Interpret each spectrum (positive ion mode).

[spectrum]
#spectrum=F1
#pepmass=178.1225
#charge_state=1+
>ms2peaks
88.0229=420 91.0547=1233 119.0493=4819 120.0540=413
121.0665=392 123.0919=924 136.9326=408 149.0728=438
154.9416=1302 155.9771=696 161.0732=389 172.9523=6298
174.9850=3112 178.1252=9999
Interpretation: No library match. No formula scored well. Neutral losses: C3H9N to 119.0493. Fragments with one fitting formula: 123.0919 C7H11N2+, 91.0547 C7H7+. Often a marker: 91.0547 (benzyl or tropylium); isomers are possible. RT 1.0 min.

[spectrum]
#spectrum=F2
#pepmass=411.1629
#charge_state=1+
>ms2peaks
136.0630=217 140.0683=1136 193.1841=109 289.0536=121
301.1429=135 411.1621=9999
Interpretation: Composition C18H28NaO9+; not identified further. This ion alone may not settle the call. RT 1.0 min.

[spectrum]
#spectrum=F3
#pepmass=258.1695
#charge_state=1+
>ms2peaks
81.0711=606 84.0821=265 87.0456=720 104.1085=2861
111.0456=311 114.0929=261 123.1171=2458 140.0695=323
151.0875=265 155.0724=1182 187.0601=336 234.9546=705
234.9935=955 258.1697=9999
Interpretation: Best ion formula, uncertain: C13H24NO4+. A better scan would help confirm this. RT 1.0 min.

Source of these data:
Source: Homo sapiens
MS platform: Q Exactive
Study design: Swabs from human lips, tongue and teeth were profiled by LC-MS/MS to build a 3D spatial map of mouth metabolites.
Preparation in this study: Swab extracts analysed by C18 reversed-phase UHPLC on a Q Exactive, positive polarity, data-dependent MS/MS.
Method: C18 RP-UHPLC, Q Exactive, positive mode
Material: mouth swab
Title: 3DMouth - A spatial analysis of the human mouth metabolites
